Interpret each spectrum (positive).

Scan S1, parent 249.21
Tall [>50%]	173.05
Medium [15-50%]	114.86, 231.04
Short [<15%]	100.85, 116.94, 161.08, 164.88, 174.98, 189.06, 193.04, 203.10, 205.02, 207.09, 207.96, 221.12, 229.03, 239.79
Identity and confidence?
Best ion formula, uncertain: C13H29O4+. This spectrum alone may not be enough to confirm it. tR 4968 s. CE 35.

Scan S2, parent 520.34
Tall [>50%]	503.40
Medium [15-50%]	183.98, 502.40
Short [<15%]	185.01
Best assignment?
Best ion formula, uncertain: C26H51NO7P+. This spectrum alone may not be enough to confirm it. tR 4971 s. CE 35.

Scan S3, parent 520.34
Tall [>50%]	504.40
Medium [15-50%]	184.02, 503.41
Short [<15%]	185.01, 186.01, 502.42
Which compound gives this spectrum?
Best ion formula, uncertain: C26H51NO7P+. This spectrum alone may not be enough to confirm it. tR 4983 s. CE 35.

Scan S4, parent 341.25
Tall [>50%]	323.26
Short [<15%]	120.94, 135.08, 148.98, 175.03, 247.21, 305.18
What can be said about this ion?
Best ion formula, uncertain: C23H33O2+. This spectrum alone may not be enough to confirm it. tR 4984 s. CE 35.

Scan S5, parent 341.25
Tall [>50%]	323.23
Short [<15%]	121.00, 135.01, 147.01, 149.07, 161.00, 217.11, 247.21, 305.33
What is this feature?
Best ion formula, uncertain: C23H33O2+. This spectrum alone may not be enough to confirm it. tR 4989 s. CE 35.

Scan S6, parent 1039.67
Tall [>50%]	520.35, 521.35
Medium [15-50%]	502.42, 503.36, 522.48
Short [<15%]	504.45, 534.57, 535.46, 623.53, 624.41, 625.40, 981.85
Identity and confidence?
Best ion formula, uncertain: C52H101N2O14P2+. This spectrum alone may not be enough to confirm it. tR 4989 s. CE 35.

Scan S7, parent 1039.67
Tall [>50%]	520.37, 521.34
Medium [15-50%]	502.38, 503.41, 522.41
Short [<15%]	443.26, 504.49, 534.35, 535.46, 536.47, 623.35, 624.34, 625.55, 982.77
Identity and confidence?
Best ion formula, uncertain: C52H101N2O14P2+. This spectrum alone may not be enough to confirm it. tR 4994 s. CE 35.

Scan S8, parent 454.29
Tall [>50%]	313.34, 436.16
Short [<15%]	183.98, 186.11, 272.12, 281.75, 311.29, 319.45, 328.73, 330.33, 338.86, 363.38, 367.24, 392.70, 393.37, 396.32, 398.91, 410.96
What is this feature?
Best ion formula, uncertain: C21H45NO7P+. This spectrum alone may not be enough to confirm it. tR 4999 s. CE 35.

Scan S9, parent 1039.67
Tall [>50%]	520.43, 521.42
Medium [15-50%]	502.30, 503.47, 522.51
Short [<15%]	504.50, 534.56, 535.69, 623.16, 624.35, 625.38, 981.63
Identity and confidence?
Best ion formula, uncertain: C52H101N2O14P2+. This spectrum alone may not be enough to confirm it. tR 4999 s. CE 35.

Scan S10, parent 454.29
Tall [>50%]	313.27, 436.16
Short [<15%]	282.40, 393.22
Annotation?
Best ion formula, uncertain: C21H45NO7P+. This spectrum alone may not be enough to confirm it. tR 5003 s. CE 35.

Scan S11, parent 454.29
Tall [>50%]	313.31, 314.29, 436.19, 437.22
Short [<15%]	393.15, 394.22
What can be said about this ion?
Best ion formula, uncertain: C21H45NO7P+. This spectrum alone may not be enough to confirm it. tR 5007 s. CE 35.

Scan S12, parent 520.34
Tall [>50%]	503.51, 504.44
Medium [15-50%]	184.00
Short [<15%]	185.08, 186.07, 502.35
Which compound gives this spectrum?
Best ion formula, uncertain: C26H51NO7P+. This spectrum alone may not be enough to confirm it. tR 5012 s. CE 35.

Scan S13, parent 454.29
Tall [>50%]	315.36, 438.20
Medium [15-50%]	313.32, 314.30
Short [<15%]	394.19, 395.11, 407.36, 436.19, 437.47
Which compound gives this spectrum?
Best ion formula, uncertain: C21H45NO7P+. This spectrum alone may not be enough to confirm it. tR 5015 s. CE 35.

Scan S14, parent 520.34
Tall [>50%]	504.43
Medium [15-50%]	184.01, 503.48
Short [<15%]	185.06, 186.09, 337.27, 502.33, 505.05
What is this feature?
Best ion formula, uncertain: C26H51NO7P+. This spectrum alone may not be enough to confirm it. tR 5015 s. CE 35.

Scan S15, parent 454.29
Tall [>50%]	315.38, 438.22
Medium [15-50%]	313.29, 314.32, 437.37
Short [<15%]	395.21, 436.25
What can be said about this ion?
Best ion formula, uncertain: C21H45NO7P+. This spectrum alone may not be enough to confirm it. tR 5018 s. CE 35.

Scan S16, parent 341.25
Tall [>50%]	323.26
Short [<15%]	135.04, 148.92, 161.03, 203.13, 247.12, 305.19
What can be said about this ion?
Best ion formula, uncertain: C23H33O2+. This spectrum alone may not be enough to confirm it. tR 5019 s. CE 35.

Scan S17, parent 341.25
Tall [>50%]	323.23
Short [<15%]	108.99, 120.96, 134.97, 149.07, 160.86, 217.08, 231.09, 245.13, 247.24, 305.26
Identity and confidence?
Best ion formula, uncertain: C23H33O2+. This spectrum alone may not be enough to confirm it. tR 5026 s. CE 35.

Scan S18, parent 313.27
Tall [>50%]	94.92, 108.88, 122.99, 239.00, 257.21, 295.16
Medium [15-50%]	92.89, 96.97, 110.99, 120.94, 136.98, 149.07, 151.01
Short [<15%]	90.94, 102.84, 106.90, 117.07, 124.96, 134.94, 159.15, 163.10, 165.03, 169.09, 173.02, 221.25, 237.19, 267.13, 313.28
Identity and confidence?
Best ion formula, uncertain: C19H37O3+. This spectrum alone may not be enough to confirm it. tR 5026 s. CE 35.

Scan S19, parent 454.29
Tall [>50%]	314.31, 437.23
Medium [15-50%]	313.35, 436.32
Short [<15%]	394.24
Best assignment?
Best ion formula, uncertain: C21H45NO7P+. This spectrum alone may not be enough to confirm it. tR 5030 s. CE 35.

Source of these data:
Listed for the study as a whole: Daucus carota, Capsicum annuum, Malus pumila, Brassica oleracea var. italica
Mass spectrometer: LTQ-FT (Thermo Fisher Scientific)
Sample metadata: isolate: KDRI2022_SE62_KP010; tissue: peeled fruit; organism: Citrus unshiu
Title: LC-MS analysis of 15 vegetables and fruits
